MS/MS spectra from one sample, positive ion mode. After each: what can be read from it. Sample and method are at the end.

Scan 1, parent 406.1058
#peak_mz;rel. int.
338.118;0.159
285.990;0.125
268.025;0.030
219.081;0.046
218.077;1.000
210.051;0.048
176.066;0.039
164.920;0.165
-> Formula candidates: C18H20N3O6S+ (score 0.41, explains 71%). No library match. It comes off at 0.5 min.

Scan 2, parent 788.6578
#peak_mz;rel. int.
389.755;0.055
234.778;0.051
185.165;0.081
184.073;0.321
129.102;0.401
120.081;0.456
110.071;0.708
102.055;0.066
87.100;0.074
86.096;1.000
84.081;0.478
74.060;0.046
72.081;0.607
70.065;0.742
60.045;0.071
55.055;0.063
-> Low-mass fragments fit 110.071 C5H8N3+, 86.096 C5H12N+, 70.065 C4H8N+. Commonly read as 110.071 (histidine immonium), 70.065 (proline immonium), though other structures fit. No confident formula. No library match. It comes off at 4.5 min.

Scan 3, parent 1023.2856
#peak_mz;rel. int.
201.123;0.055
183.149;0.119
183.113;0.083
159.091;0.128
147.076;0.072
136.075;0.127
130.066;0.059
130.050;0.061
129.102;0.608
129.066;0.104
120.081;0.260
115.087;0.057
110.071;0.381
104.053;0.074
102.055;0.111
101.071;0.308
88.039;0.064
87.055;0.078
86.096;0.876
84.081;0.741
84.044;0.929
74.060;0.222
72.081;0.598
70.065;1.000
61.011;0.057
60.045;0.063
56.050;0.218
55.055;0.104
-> Low-mass fragments fit 86.096 C5H12N+, 84.044 C4H6NO+, 70.065 C4H8N+. Commonly read as 86.096 (leucine or isoleucine immonium), 84.044 (glutamate or glutamine fragment), 70.065 (proline immonium), though other structures fit. No confident formula. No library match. It comes off at 5.3 min.

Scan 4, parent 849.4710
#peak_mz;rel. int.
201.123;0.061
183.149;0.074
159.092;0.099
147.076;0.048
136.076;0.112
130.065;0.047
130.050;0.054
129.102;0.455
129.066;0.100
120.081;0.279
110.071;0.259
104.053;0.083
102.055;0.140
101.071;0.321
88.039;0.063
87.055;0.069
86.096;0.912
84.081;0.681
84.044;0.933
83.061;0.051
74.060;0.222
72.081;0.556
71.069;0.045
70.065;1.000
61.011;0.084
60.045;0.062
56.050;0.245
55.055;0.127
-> Low-mass fragments fit 86.096 C5H12N+, 84.044 C4H6NO+, 70.065 C4H8N+. Commonly read as 86.096 (leucine or isoleucine immonium), 84.044 (glutamate or glutamine fragment), 70.065 (proline immonium), though other structures fit. No confident formula. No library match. It comes off at 5.3 min.

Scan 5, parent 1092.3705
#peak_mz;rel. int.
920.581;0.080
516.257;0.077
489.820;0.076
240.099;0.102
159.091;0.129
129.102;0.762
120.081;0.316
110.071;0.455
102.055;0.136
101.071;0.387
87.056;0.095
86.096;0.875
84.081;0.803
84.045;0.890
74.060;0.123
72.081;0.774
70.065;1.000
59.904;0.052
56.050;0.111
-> Low-mass fragments fit 86.096 C5H12N+, 84.045 C4H6NO+, 70.065 C4H8N+. Commonly read as 86.096 (leucine or isoleucine immonium), 84.045 (glutamate or glutamine fragment), 70.065 (proline immonium), though other structures fit. No confident formula. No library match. It comes off at 5.5 min.

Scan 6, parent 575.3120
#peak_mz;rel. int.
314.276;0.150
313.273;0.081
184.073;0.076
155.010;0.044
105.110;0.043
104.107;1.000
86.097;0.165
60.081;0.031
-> Low-mass fragments fit 104.107 C5H14NO+, 86.097 C5H12N+. Commonly read as 104.107 (choline), though other structures fit. No confident formula. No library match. It comes off at 6.1 min.

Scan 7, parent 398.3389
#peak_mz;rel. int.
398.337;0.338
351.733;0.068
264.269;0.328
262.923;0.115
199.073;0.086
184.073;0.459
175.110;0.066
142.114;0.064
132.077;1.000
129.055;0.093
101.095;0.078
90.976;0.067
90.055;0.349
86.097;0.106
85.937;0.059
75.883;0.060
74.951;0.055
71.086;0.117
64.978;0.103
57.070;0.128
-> Low-mass fragments fit 90.055 C3H8NO2+, 71.086 C5H11+, 57.070 C4H9+. No confident formula. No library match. It comes off at 7.2 min.

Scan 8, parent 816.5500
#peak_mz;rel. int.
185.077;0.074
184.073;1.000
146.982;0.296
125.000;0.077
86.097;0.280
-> Best ion formula, uncertain: C45H80NNaO8P+. This ion alone may not settle the call. Estimated probability 0.67. It comes off at 7.4 min.
